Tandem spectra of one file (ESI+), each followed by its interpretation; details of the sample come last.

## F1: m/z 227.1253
{"peaks": [[84.0559, 34], [90.9768, 45], [100.1122, 485], [151.0729, 999, "C7H12NaO2+ (loss of C3H8O2)"], [165.0885, 563, "C8H14NaO2+ (loss of C2H6O2)"], [195.0992, 86, "C9H16NaO3+ (loss of CH4O)"], [197.1146, 68, "C9H18NaO3+ (loss of CH2O)"], [209.1653, 151], [227.1261, 21, "C10H20NaO4+ (precursor)"]]}
Annotation: Ion formula probably C10H20NaO4+. The call may need more than this one scan. Estimated probability 0.56. It comes off at 2.9 min.

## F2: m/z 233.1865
{"peaks": [[84.9599, 27], [97.1011, 26], [107.0857, 34], [125.0960, 24], [135.0807, 32], [142.1224, 27], [145.0417, 76], [153.0912, 23], [159.1174, 32], [163.0519, 59], [170.1178, 999, "C9H16NO2+ (loss of C2H9NO)"], [176.9371, 23], [187.0887, 137], [188.1286, 104, "C9H18NO3+ (loss of C2H7N)"], [215.0842, 360], [215.1054, 39]]}
Annotation: Likely formula C11H21NO3 ([M+NH4]+, ion C11H25N2O3+). Estimated probability 0.82. It comes off at 4.0 min.
Possible structures for C11H21NO3 [M+NH4]+ (probability): ethyl 9-amino-9-oxononanoate, CCOC(=O)CCCCCCCC(N)=O, p=0.11; not listed, p=0.89

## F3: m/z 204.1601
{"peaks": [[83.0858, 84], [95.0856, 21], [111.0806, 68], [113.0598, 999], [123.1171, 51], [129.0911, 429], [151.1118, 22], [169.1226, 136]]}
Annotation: Likely formula C10H18O3 ([M+NH4]+, ion C10H22NO3+). Much of the strong signal is not assigned to this ion. It comes off at 4.5 min.

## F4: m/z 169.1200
{"peaks": [[79.0545, 34], [81.0701, 595, "C6H9+ (loss of C4H8O2)"], [83.0858, 91, "C6H11+ (loss of C4H6O2)"], [85.0650, 63, "C5H9O+ (loss of C5H8O)"], [86.9560, 32], [93.0700, 73, "C7H9+ (loss of C3H8O2)"], [95.0492, 39], [95.0857, 831, "C7H11+ (loss of C3H6O2)"], [99.0442, 41, "C5H7O2+ (loss of C5H10)"], [107.0857, 40], [109.0651, 75, "C7H9O+ (loss of C3H8O)"], [109.1014, 277, "C8H13+ (loss of C2H4O2)"], [111.0805, 86, "C7H11O+ (loss of C3H6O)"], [113.0598, 986, "C6H9O2+ (loss of C4H8)"], [113.0960, 30], [123.1170, 999], [133.1013, 80, "C10H13+ (loss of 2 H2O)"], [151.1120, 97]]}
Annotation: Likely formula C10H16O2 ([M+H]+, ion C10H17O2+). Estimated probability 0.82. It comes off at 4.6 min.

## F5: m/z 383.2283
{"peaks": [[81.0702, 185, "C6H9+"], [87.0442, 84, "C4H7O2+"], [89.0598, 314, "C4H9O2+"], [99.0442, 999, "C5H7O2+"], [99.0805, 461, "C6H11O+"], [117.0547, 316, "C5H9O3+"], [133.0863, 78, "C6H13O3+"], [143.1068, 228, "C8H15O2+"], [161.0815, 99, "C7H13O4+"], [171.1020, 46, "C9H15O3+"], [177.1124, 57, "C8H17O4+"], [187.1332, 43, "C10H19O3+"], [195.1225, 42, "C8H19O5+"], [205.1075, 101, "C9H17O5+"], [215.1278, 81], [259.1543, 54], [303.1804, 26], [365.2162, 52, "C17H33O8+ (loss of H2O)"]]}
Annotation: Likely formula C17H34O9 ([M+H]+, ion C17H35O9+). Estimated probability 0.84. It comes off at 4.8 min.

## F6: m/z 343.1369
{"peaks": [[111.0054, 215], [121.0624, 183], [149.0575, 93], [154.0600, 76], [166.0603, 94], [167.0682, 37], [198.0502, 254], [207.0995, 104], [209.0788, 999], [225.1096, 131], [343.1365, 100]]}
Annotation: Candidate ion formulas, none certain: C14H24NaO8+ (97% of fragment height). Top candidate: [M+Na]+ of C14H24O8. Under C14H24NaO8+: main product ions: 225.1096 C10H18NaO4+, 209.0788 C9H14NaO4+, 207.0995 C10H16NaO3+, 149.0575 C7H10NaO2+, 121.0624 C6H10NaO+, 111.0054 C3H4NaO3+. It comes off at 5.0 min.

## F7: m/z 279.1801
{"peaks": [[80.9482, 78], [81.0703, 40, "C6H9+"], [87.0442, 125, "C4H7O2+"], [89.0599, 620, "C4H9O2+"], [99.0806, 288, "C6H11O+"], [129.0909, 21], [131.0702, 29], [133.0861, 999, "C6H13O3+"], [145.1019, 32], [149.0234, 289], [163.0958, 24], [191.1061, 21], [217.1432, 183, "C11H21O4+ (loss of C2H6O2)"], [219.0589, 31], [233.0808, 23], [261.1118, 35], [279.1810, 122, "C13H27O6+ (precursor)"]]}
Annotation: Ion formula probably C13H27O6+. Estimated probability 0.58. It comes off at 5.1 min.
Possible structures for C13H26O6 [M+H]+ (probability): CCC1(COCCOCCOCCO)COCOC1, p=0.06; C=CCOCCOCCOCCOCCOCCO, p=0.04; not listed, p=0.90

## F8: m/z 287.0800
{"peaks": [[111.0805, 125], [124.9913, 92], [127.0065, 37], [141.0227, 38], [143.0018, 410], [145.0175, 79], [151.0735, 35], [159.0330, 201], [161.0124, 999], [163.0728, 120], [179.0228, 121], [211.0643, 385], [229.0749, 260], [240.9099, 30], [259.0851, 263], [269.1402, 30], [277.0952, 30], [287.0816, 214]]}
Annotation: Mass differences fit CO to 259.0851. Low-mass fragments fit 111.0805 C7H11O+. It comes off at 5.3 min.

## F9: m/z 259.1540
{"peaks": [[79.0545, 218, "C6H7+"], [81.0702, 927, "C6H9+"], [83.0857, 242, "C6H11+"], [87.0442, 979, "C4H7O2+"], [89.0600, 999, "C4H9O2+"], [99.0441, 564, "C5H7O2+"], [99.0806, 786, "C6H11O+"], [107.0706, 195, "C4H11O3+"], [107.0857, 457, "C8H11+"], [111.0442, 191, "C6H7O2+"], [129.0183, 392, "C5H5O4+"], [135.0807, 511, "C9H11O+"], [137.0965, 322, "C9H13O+"], [153.0911, 304, "C9H13O2+"], [163.0758, 256, "C10H11O2+ (loss of C3H12O3)"], [181.0865, 527, "C10H13O3+ (loss of C3H10O2)"], [209.0811, 774], [259.1546, 606, "C13H23O5+ (precursor)"]]}
Annotation: Ion formula probably C13H23O5+. Estimated probability 0.68. It comes off at 5.3 min.
Possible structures for C13H22O5 [M+H]+ (probability): CCOC(=O)C(O)(CCC=C(C)C)CC(=O)OC, p=0.09; CC=C(C)CCC(O)(CC(=O)OC)C(=O)OCC, p=0.06; 1-O-ethyl 4-O-methyl 2-hex-4-en-2-yl-2-hydroxybutanedioate, CC=CCC(C)C(O)(CC(=O)OC)C(=O)OCC, p=0.03; not listed, p=0.82

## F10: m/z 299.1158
{"peaks": [[79.0545, 30], [81.0701, 300, "C6H9+"], [87.0442, 357, "C4H7O2+"], [99.0805, 999, "C6H11O+"], [105.0549, 27], [117.0547, 56, "C5H9O3+"], [129.0912, 31], [185.1174, 540, "C10H17O3+"], [263.0952, 46, "C14H16ClN2O+ (loss of 2 H2O)"], [281.1055, 58, "C14H18ClN2O2+ (loss of H2O)"]]}
Annotation: Ion formula probably C14H20ClN2O3+. Estimated probability 0.60. It comes off at 5.4 min.

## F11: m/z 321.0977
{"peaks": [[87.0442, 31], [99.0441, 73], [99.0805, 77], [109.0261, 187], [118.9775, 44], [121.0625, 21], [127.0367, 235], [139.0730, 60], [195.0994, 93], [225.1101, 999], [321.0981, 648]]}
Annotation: Low-mass fragments fit 99.0805 C6H11O+, 99.0441 C5H7O2+. Candidate ion formulas, none certain: C13H19N2NaO4P+ (100% of fragment height). It comes off at 5.4 min.

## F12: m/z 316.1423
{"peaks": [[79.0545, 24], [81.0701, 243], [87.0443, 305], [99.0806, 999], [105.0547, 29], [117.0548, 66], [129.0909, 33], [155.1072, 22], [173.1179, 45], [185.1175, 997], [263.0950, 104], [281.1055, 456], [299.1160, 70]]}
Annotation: Mass differences fit H2O + NH3 to 281.1055. Candidate ion formulas, none certain: C13H23N3O4P+ (98% of fragment height); C14H23ClN3O3+ (98% of fragment height). Top candidate: [M+H]+ of C13H22N3O4P. Under C13H23N3O4P+: fragment formulas: 299.1160 C13H20N2O4P+, 281.1055 C13H18N2O3P+, 99.0806 C6H11O+, 81.0701 C6H9+. It comes off at 5.4 min.

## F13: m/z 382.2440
{"peaks": [[81.0701, 259, "C6H9+"], [87.0443, 167, "C4H7O2+"], [89.0598, 930, "C4H9O2+"], [99.0441, 999, "C5H7O2+"], [99.0805, 571, "C6H11O+"], [117.0546, 129, "C5H9O3+"], [133.0860, 366, "C6H13O3+"], [143.1070, 37], [145.8725, 31], [161.0807, 175, "C7H13O4+"], [171.0803, 28], [171.1017, 545, "C9H15O3+"], [174.9486, 27], [177.1122, 203, "C8H17O4+"], [195.1223, 53, "C8H19O5+"], [259.1542, 119], [347.2072, 916, "C17H31O7+ (loss of H2O + NH3)"], [365.2179, 257, "C17H33O8+ (loss of NH3)"]]}
Annotation: Ion formula probably C17H36NO8+. Another ion of the same compound would help confirm this. Estimated probability 0.71. It comes off at 5.8 min.

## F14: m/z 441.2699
{"peaks": [[81.0700, 100, "C6H9+"], [87.0442, 858, "C4H7O2+"], [89.0599, 881, "C4H9O2+"], [99.0441, 238, "C5H7O2+"], [99.0806, 491, "C6H11O+"], [107.0706, 27], [117.0547, 105, "C5H9O3+"], [131.0705, 325, "C6H11O3+"], [133.0862, 999, "C6H13O3+"], [143.1063, 34], [151.0969, 81], [161.0813, 78, "C7H13O4+"], [175.0966, 129, "C8H15O4+"], [177.1130, 36], [193.1068, 34], [231.1594, 104, "C12H23O4+"], [249.1694, 24], [441.2680, 30, "C20H41O10+ (precursor)"]]}
Annotation: Ion formula C20H41O10+; adduct and structure open. Estimated probability 1.00. It comes off at 5.9 min.
Possible structures (probability): decaethylene glycol, OCCOCCOCCOCCOCCOCCOCCOCCOCCOCCO as [M+H-H2O]+, p=0.20; CCOCCOCCOCCOCCOCCOCCOCCOCCC(=O)OC as [M+H]+, p=0.10; C=COCCOCCOCCOCCOCCOCCOCCOCCOCCO as [M+H]+ (in silico), p=0.07; 1,4,7,10,13,16,19,22,25,28-decaoxacyclotriacontane, C1COCCOCCOCCOCCOCCOCCOCCOCCOCCO1 as [M+H]+, p=0.05; not listed, p=0.58

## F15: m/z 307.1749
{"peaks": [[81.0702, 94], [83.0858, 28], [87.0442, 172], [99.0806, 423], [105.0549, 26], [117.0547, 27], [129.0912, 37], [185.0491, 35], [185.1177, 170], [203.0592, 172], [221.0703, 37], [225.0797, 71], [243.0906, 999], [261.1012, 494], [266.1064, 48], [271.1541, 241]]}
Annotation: Mass differences fit 2 H2O to 271.1541. Low-mass fragments fit 99.0806 C6H11O+, 87.0442 C4H7O2+, 81.0702 C6H9+. It comes off at 5.9 min.

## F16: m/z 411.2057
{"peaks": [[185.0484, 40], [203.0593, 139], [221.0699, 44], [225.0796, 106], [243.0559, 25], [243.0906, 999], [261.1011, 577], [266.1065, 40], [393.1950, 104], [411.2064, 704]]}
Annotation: Mass differences fit H2O to 393.1950. It comes off at 6.0 min.

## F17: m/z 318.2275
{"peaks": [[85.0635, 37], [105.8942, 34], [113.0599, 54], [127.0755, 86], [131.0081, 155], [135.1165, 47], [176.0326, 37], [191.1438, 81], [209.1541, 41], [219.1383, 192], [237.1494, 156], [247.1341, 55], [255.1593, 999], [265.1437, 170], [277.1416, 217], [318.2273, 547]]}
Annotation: Candidate ion formulas, none certain: C16H32NO5+ (60% of fragment height). Top candidate: [M+H]+ of C16H31NO5. Under C16H32NO5+: fragment formulas: 255.1593 C14H23O4+, 237.1494 C14H21O3+, 219.1383 C14H19O2+, 209.1541 C13H21O2+, 191.1438 C13H19O+, 127.0755 C7H11O2+, 113.0599 C6H9O2+. It comes off at 6.2 min.

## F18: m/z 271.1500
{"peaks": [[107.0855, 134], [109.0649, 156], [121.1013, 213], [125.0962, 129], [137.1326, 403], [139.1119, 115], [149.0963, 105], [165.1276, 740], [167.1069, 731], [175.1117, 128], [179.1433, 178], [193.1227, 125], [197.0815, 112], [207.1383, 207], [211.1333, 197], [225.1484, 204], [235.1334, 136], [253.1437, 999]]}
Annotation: Low-mass fragments fit 107.0855 C8H11+. It comes off at 6.2 min.

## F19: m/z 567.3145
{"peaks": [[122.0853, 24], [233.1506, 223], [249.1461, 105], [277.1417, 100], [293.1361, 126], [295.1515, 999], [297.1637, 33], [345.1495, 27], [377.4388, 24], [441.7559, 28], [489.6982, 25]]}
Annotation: Candidate ion formulas, none certain: C28H48NaO10+ (77% of fragment height). Top candidate: [M+Na]+ of C28H48O10. Under C28H48NaO10+: peaks explained: 295.1515 C14H24NaO5+, 293.1361 C14H22NaO5+, 277.1417 C14H22NaO4+, 249.1461 C13H22NaO3+, 233.1506 C13H22NaO2+. It comes off at 6.3 min.

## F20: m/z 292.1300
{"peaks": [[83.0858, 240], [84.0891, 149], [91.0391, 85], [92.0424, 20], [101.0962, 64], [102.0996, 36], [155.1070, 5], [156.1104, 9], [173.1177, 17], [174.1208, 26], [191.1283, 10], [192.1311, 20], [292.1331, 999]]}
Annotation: Low-mass fragments fit 173.1177 C9H17O3+, 101.0962 C6H13O+, 91.0391 C3H7O3+, 83.0858 C6H11+. It comes off at 6.6 min.

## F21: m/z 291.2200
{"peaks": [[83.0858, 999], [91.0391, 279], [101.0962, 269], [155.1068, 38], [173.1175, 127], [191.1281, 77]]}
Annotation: Low-mass fragments fit 101.0962 C6H13O+, 91.0391 C3H7O3+, 83.0858 C6H11+. It comes off at 6.6 min.

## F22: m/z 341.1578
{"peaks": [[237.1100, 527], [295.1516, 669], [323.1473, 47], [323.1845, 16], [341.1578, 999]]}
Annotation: Mass differences fit CH2O2 to 295.1516. Candidate ion formulas, none certain: C15H26NaO7+ (84% of fragment height). Top candidate: [M+Na]+ of C15H26O7. Under C15H26NaO7+: main product ions: 323.1473 C15H24NaO6+, 295.1516 C14H24NaO5+, 237.1100 C11H18NaO4+. It comes off at 6.7 min.

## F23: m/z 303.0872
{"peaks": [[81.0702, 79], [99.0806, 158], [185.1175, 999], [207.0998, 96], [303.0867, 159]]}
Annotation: Low-mass fragments fit 99.0806 C6H11O+, 81.0702 C6H9+. Candidate ion formulas, none certain: C11H20NaO6S+ (100% of fragment height). It comes off at 6.8 min.

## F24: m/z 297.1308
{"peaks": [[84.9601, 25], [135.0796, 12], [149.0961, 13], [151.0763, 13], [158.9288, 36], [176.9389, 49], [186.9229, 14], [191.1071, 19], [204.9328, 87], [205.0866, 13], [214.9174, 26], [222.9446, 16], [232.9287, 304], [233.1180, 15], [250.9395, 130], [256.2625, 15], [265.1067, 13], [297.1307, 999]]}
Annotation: Likely inorganic or metal-containing ion. Estimated probability 0.80. It comes off at 6.9 min.

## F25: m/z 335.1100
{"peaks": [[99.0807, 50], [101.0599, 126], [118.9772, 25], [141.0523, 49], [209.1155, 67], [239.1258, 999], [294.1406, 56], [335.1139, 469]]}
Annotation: Ion formula probably C15H20NaO7+. It comes off at 6.9 min.

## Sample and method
Source given for the study: environmental samples
Mass spectrometer: Q Exactive
Extract: solid-phase extraction (PPL)
Material: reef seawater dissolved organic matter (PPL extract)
Setting: coral reef, Moorea
Data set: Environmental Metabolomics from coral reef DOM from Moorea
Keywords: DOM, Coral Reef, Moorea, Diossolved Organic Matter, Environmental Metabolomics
